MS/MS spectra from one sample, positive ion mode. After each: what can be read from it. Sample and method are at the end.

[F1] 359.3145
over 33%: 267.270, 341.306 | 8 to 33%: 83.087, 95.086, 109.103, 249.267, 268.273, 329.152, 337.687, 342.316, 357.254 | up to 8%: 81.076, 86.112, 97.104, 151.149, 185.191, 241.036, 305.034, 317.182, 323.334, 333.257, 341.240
Ion formula C21H43O4+; adduct and structure open. A better scan would help confirm this. Elutes at 10.9 min.

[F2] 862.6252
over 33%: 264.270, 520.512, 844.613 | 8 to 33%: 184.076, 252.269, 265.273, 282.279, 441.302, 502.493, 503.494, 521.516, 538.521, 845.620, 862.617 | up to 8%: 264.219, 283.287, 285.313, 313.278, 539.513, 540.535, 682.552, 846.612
Tentatively the lipid Hex2Cer 34:1;O2 (C46H87NO13, [M+H]+). Confidence 0.65. Elutes at 12.2 min.
Peak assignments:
- 184.076 C12H10NO+
- 252.269 C17H34N+
- 264.270 C18H34N+
- 441.302 C28H41O4+
- 520.512 C34H66NO2+
- 538.521 C34H68NO3+

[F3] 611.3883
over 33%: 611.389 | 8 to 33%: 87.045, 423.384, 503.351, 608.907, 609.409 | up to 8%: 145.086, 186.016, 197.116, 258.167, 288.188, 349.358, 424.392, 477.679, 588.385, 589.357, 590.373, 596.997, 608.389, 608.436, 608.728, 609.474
Low-mass fragments fit 145.086 C7H13O3+, 87.045 C4H7O2+. Elutes at 11.3 min.

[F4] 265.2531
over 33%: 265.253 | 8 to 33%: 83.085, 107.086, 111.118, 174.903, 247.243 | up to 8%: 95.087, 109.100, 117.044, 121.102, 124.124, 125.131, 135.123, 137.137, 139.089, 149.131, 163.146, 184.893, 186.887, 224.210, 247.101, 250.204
Ion formula C18H33O+; adduct and structure open. Elutes at 10.8 min.

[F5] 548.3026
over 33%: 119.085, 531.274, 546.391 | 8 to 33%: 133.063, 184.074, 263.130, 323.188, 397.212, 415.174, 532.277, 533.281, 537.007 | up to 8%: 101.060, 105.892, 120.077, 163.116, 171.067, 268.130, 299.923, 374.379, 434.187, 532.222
Ion formula probably C34H38N5O2+. Elutes at 10.4 min.

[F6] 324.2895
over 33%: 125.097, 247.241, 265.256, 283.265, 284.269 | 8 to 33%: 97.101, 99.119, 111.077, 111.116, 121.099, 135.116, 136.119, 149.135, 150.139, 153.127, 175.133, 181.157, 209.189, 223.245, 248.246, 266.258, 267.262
Ion formula probably C20H38NO2+. Elutes at 10.8 min.

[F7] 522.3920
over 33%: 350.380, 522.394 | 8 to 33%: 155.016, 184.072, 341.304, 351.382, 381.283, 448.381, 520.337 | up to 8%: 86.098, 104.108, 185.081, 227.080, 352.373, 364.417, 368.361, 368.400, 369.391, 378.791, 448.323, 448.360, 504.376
Ion formula probably C27H57NO6P+. Elutes at 10.9 min.

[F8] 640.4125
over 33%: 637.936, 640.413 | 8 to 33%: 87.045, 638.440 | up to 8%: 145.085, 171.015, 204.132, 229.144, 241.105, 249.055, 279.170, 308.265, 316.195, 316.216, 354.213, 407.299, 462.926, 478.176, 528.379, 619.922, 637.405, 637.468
Low-mass fragments fit 87.045 C4H7O2+. Elutes at 11.6 min.

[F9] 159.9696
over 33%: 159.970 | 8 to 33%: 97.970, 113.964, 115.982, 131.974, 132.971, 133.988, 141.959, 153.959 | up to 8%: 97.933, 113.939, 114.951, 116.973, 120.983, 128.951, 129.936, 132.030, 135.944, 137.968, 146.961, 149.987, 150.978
Likely inorganic or metal-containing ion. Confidence 0.65. Elutes at 13.5 min.

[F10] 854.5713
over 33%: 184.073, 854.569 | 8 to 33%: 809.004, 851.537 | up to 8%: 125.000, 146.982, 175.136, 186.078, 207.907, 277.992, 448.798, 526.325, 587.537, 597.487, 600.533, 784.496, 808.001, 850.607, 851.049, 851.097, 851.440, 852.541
C50H81NO8P+; most likely C50H80NO8P as [M+H]+. No structure assigned. Class: Glycerophospholipids. Confidence 0.84. Elutes at 13.0 min.
Peak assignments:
- 184.073 C5H15NO4P+
- 854.569 C50H81NO8P+ (precursor)

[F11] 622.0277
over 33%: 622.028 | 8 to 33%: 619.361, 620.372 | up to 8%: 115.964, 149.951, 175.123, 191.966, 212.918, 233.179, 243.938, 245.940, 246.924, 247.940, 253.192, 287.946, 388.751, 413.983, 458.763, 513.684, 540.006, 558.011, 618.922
Losses from the precursor: CH2O2 + H2O to 558.011. Elutes at 12.3 min.

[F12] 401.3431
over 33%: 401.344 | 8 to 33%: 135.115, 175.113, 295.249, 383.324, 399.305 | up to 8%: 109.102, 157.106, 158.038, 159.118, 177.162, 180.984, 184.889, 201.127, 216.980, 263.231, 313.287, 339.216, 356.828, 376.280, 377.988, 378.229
Ion formula probably C27H45O2+. A better scan would help confirm this. Elutes at 11.3 min.

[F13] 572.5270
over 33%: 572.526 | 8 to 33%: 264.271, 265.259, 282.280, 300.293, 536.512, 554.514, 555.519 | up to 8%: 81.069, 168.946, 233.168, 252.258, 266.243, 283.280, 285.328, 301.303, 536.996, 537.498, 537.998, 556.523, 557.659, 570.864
Ion formula probably C34H70NO5+. Elutes at 12.9 min.

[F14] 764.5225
over 33%: 623.500, 624.509, 764.532 | 8 to 33%: 81.070, 87.045, 95.083, 119.087, 131.087, 161.133, 175.145, 184.073, 203.183, 263.239, 330.281, 337.272, 361.276, 625.499, 761.497, 762.493 | up to 8%: 187.149, 625.530, 763.019
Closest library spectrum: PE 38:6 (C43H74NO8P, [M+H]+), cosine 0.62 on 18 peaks; too weak to name it. Low-mass fragments fit 161.133 C12H17+, 81.070 C6H9+. Elutes at 12.7 min.

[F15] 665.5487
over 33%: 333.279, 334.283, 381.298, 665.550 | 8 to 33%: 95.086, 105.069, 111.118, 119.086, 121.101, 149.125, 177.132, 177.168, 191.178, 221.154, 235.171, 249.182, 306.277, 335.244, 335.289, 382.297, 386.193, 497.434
The ion at 333.279 would be the monomer if this is a proton-bound dimer. Low-mass fragments fit 121.101 C9H13+, 119.086 C9H11+, 95.086 C7H11+. Elutes at 10.8 min.

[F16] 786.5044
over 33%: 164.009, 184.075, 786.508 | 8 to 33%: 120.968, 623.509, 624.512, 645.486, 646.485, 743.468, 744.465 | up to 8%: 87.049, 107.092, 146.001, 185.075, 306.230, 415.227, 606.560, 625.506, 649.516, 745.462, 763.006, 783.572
Ion formula C43H74NNaO8P+; adduct and structure open. Class: Glycerophospholipids. Confidence 0.98. Elutes at 13.1 min.
Peak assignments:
- 120.968 C2H2O4P+
- 146.001 C4H5NO3P+
- 164.009 C2H8NNaO4P+
- 606.560 C40H73NNaO+
- 646.485 C42H64NO4+
- 786.508 C43H74NNaO8P+ (precursor)

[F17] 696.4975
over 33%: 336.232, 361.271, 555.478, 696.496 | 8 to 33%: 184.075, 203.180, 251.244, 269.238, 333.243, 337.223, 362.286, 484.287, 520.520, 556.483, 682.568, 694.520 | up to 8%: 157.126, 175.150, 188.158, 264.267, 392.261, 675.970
Ion formula C39H71NO7P+; adduct and structure open. Elutes at 12.7 min.

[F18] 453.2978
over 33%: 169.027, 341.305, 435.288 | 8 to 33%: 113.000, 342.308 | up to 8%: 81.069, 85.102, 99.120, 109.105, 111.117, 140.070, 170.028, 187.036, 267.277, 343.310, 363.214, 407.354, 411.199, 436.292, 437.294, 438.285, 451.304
Ion formula C22H46O7P+; adduct and structure open. Class: Glycerophospholipids. Confidence 1.00. Elutes at 10.5 min.
Peak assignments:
- 113.000 CH6O4P+
- 169.027 C4H10O5P+
- 187.036 C4H12O6P+
- 435.288 C22H44O6P+ loss of H2O

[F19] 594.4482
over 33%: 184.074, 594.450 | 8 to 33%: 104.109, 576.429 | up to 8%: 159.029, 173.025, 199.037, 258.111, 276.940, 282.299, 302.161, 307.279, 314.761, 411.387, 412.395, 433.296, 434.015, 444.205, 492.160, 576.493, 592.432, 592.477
Tentatively the lipid PC O-23:0 (C31H64NO7P, [M+H]+). Confidence 0.63. Elutes at 11.4 min.
Peak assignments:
- 184.074 C5H15NO4P+
- 258.111 C8H21NO6P+
- 412.395 C29H50N+
- 594.450 C31H65NO7P+ (precursor)

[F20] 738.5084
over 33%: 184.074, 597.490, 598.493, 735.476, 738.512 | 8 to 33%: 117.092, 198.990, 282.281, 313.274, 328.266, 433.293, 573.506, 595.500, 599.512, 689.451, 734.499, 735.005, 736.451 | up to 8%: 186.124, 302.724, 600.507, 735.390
Ion formula C41H73NO8P+; adduct and structure open. Elutes at 12.9 min.

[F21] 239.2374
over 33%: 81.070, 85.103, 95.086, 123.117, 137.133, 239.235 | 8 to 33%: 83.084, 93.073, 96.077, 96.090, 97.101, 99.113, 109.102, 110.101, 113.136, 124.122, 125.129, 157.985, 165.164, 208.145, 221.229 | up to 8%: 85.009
Ion formula C16H31O+; adduct and structure open. Another ion of the same compound would help confirm this. Confidence 0.97. Elutes at 10.6 min.
Peak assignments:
- 81.070 C6H9+
- 95.086 C7H11+
- 97.101 C7H13+
- 109.102 C8H13+
- 123.117 C9H15+
- 137.133 C10H17+
- 165.164 C12H21+ loss of C4H10O
- 239.235 C16H31O+ (precursor)

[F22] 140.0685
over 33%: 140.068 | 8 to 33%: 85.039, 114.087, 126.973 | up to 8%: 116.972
Ion formula probably C5H11NNaO2+. Another ion of the same compound would help confirm this. Elutes at 11.4 min.

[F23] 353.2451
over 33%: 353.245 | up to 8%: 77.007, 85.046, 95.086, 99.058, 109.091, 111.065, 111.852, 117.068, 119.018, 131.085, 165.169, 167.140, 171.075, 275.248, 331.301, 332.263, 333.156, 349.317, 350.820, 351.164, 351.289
Ion formula probably C22H34NaO2+. Another ion of the same compound would help confirm this. Elutes at 10.3 min.

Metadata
Species: Mus musculus
Mass spectrometer: Bruker impact HD (Q-TOF)
Preparation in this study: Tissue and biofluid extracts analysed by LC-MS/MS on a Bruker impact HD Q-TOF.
Material: colon
Time: embryonic day 17.5
Treatment: saline (vehicle control)
Title: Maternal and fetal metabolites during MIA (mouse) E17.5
